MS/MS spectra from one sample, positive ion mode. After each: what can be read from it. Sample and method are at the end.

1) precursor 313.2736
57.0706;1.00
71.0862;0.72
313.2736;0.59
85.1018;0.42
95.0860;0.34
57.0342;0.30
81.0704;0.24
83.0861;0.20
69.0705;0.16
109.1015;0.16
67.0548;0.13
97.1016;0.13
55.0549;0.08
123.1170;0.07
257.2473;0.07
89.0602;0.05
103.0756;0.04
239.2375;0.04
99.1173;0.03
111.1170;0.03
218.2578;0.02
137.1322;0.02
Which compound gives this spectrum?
Likely the lipid MG 16:0 (C19H38O4, [M+H-H2O]+). Retention 6.1 min.
Peak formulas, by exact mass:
  313.2736: precursor
  257.2473: C16H33O2+ loss of C3H4O
  123.1170: C9H15+
  109.1015: C8H13+
  97.1016: C7H13+
  95.0860: C7H11+
  85.1018: C6H13+
  83.0861: C6H11+
  81.0704: C6H9+
  71.0862: C5H11+
  69.0705: C5H9+
  67.0548: C5H7+
  57.0706: C4H9+
  57.0342: C3H5O+
  55.0549: C4H7+

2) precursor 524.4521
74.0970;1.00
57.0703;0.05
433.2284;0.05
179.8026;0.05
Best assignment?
Composition C28H62NO7+; not identified further. A better scan would help confirm this. Retention 5.9 min.
Peak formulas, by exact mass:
  57.0703: C4H9+

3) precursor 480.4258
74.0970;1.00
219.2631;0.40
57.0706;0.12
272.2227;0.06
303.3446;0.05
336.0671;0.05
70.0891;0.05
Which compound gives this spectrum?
Ion formula probably C26H58NO6+. Likely class: Organooxygen compounds. A better scan would help confirm this. Retention 5.9 min.
Peak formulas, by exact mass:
  57.0706: C4H9+

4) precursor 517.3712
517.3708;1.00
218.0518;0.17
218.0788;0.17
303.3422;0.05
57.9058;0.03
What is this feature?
Composition C26H54NaO8+; not identified further. This ion alone may not settle the call. Retention 5.9 min.

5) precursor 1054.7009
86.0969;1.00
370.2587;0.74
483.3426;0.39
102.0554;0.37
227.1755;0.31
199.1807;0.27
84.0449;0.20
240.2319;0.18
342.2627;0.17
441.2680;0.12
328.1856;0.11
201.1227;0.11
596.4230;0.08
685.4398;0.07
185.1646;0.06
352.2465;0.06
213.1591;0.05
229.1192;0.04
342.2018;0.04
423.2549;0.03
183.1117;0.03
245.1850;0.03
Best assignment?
Tentatively CCC(C)CCCCCCCCC(O)CC(=O)NC(CCC(=O)O)C(=O)NC(CC(C)C)C(=O)NC(CC(C)C)C(=O)NC(C(=O)NC(CC(=O)O)C(=O)NC(CC(C)C)C(=O)NC(CC(C)C)C(=O)O)C(C)C or a related isomer (C53H95N7O14, [M+H]+). Likely class: Carboxylic acids and derivatives. Retention 6.0 min.
Candidates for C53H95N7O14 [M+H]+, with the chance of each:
  CCC(C)CCCCCCCCC(O)CC(=O)NC(CCC(=O)O)C(=O)NC(CC(C)C)C(=O)NC(CC(C)C)C(=O)NC(C(=O)NC(CC(=O)O)C(=O)NC(CC(C)C)C(=O)NC(CC(C)C)C(=O)O)C(C)C, p=19%
  CC(C)CCCCCCCCCC(O)CC(=O)NC(CCC(=O)O)C(=O)NC(CC(C)C)C(=O)NC(CC(C)C)C(=O)NC(C(=O)NC(CC(=O)O)C(=O)NC(CC(C)C)C(=O)NC(CC(C)C)C(=O)O)C(C)C, p=12%
  Gageostatin B, CCC(C)CC(C)CCCCCC(O)CC(=O)NC(CCC(=O)O)C(=O)NC(CC(C)C)C(=O)NC(CC(C)C)C(=O)NC(C(=O)NC(CC(=O)O)C(=O)NC(CC(C)C)C(=O)NC(CC(C)C)C(=O)O)C(C)C, p=5%
  none of these, p=64%
Peak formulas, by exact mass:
  596.4230: C27H58N5O9+
  441.2680: C16H37N6O8+
  370.2587: C20H36NO5+
  352.2465: C16H30N7O2+
  342.2627: C15H32N7O2+
  240.2319: C15H30NO+
  227.1755: C12H23N2O2+
  199.1807: C11H23N2O+
  185.1646: C10H21N2O+
  102.0554: C4H8NO2+
  86.0969: C5H12N+
  84.0449: C4H6NO+

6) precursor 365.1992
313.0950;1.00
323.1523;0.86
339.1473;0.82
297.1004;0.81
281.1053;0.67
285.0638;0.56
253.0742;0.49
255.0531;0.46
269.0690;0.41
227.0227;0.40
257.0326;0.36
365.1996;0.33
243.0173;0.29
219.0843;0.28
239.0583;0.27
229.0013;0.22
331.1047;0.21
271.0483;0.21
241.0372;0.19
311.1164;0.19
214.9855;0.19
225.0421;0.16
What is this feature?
Probably not a sample metabolite as such: iron adduct ion, FeC16H37O5+. Retention 5.9 min.

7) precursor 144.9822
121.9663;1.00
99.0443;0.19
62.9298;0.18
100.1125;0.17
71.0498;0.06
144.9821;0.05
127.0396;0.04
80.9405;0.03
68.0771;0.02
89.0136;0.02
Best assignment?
Reads as inorganic or metal-containing ion. Retention 5.9 min.

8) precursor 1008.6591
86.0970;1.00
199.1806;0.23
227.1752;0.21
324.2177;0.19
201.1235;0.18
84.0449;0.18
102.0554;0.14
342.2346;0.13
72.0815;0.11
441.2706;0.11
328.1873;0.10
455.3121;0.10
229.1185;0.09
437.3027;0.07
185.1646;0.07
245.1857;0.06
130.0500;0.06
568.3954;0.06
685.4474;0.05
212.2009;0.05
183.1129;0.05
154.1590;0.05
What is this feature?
Ion C51H90N7O13+, likely [M+H]+ of C51H89N7O13; structure open. Likely class: Peptidomimetics. Retention 6.1 min.
Candidates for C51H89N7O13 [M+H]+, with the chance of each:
  Surfactin A, CC(C)CCCCCCCC1CC(=O)NC(CCC(=O)O)C(=O)NC(CC(C)C)C(=O)NC(CC(C)C)C(=O)NC(C(C)C)C(=O)NC(CC(=O)O)C(=O)NC(CC(C)C)C(=O)NC(CC(C)C)C(=O)O1, p=30%
  CCC(C)CCCCCCC1CC(=O)NC(CCC(=O)O)C(=O)NC(CC(C)C)C(=O)NC(CC(C)C)C(=O)NC(C(C)C)C(=O)NC(CC(=O)O)C(=O)NC(CC(C)C)C(=O)NC(C(C)CC)C(=O)O1, p=16%
  CCC(C)CCCCCCC1CC(=O)NC(CCC(=O)O)C(=O)NC(CC(C)C)C(=O)NC(CC(C)C)C(=O)NC(C(C)C)C(=O)NC(CC(=O)O)C(=O)NC(CC(C)C)C(=O)NC(CC(C)C)C(=O)O1, p=16%
  CCC(C)C1NC(=O)C(CC(C)C)NC(=O)C(CC(=O)O)NC(=O)C(C(C)C)NC(=O)C(CC(C)C)NC(=O)C(CC(C)C)NC(=O)C(CCC(=O)O)NC(=O)CC(CCCCCCCC(C)C)OC1=O, p=13%
  none of these, p=25%
Peak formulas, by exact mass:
  455.3121: C24H43N2O6+
  342.2346: C12H32N5O6+
  328.1873: C15H26N3O5+
  324.2177: C18H30NO4+
  245.1857: C12H25N2O3+
  229.1185: C10H17N2O4+
  227.1752: C12H23N2O2+
  212.2009: C13H26NO+
  201.1235: C9H17N2O3+
  199.1806: C11H23N2O+
  185.1646: C10H21N2O+
  183.1129: C9H15N2O2+
  154.1590: C10H20N+
  130.0500: C5H8NO3+
  102.0554: C4H8NO2+
  86.0970: C5H12N+
  84.0449: C4H6NO+
  72.0815: C4H10N+

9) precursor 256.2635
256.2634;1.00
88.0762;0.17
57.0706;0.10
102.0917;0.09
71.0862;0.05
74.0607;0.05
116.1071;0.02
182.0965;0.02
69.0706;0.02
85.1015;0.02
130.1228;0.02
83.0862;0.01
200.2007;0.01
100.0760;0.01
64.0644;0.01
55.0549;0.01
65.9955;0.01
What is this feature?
[M+H]+ of C16H33NO; probably Palmitamide, CCCCCCCCCCCCCCCC(N)=O or a near isomer. Likely class: Fatty Acyls. Retention 6.1 min.
Candidates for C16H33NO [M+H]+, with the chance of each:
  Palmitamide, CCCCCCCCCCCCCCCC(N)=O, p=87%
  none of these, p=13%
Peak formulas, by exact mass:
  256.2634: precursor
  200.2007: C12H26NO+ loss of C4H8
  130.1228: C7H16NO+
  116.1071: C6H14NO+
  102.0917: C5H12NO+
  100.0760: C5H10NO+
  88.0762: C4H10NO+
  85.1015: C6H13+
  83.0862: C6H11+
  74.0607: C3H8NO+
  71.0862: C5H11+
  69.0706: C5H9+
  57.0706: C4H9+
  55.0549: C4H7+

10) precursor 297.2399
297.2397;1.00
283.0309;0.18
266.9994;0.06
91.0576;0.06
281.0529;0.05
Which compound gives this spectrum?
Reads as siloxane background ion. A better scan would help confirm this. Retention 6.0 min.

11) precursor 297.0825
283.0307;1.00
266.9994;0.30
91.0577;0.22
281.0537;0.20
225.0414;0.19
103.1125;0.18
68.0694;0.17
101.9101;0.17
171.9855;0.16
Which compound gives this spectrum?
Probably not a sample metabolite as such: iron adduct ion, FeC10H25O4S+. Retention 6.1 min.

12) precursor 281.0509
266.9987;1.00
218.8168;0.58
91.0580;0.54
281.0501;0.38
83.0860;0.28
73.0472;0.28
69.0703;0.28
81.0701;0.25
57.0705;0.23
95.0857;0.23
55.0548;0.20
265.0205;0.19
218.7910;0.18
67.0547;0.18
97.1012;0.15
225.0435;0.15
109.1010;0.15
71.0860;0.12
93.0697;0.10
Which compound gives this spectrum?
Reads as siloxane background ion. Retention 5.9 min.

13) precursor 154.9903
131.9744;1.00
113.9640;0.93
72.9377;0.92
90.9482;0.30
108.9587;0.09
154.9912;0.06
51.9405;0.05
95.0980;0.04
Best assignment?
Reads as inorganic or metal-containing ion. Retention 6.1 min.

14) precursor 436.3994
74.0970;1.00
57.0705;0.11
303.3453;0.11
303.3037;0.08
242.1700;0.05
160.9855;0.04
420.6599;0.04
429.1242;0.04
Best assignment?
Small ions: 74.0970 C4H12N+, 57.0705 C4H9+. Retention 5.9 min.

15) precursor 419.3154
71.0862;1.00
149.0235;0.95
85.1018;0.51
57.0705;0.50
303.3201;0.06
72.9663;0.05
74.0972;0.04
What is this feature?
Ion C26H43O4+, likely [M+H]+ of C26H42O4; structure open. Likely class: Benzene and substituted derivatives. Retention 6.1 min.
Candidates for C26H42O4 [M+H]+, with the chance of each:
  Diisononyl phthalate, CC(C)CCCCCCOC(=O)c1ccccc1C(=O)OCCCCCCC(C)C, p=30%
  Bis(3,5,5-trimethylhexyl) phthalate, CC(CCOC(=O)c1ccccc1C(=O)OCCC(C)CC(C)(C)C)CC(C)(C)C, p=5%
  bis(2,4-dimethylheptyl) benzene-1,2-dicarboxylate, CCCC(C)CC(C)COC(=O)c1ccccc1C(=O)OCC(C)CC(C)CCC, p=3%
  none of these, p=62%
Peak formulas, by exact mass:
  149.0235: C8H5O3+
  85.1018: C6H13+
  71.0862: C5H11+
  57.0705: C4H9+

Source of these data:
Organisms in the study include: Botrytis cinerea, Bacillus subtilis
Acquired on: Q Exactive HF
Method: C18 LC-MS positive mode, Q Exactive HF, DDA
Project: Botrytis-Bacillus - Interaction
MassIVE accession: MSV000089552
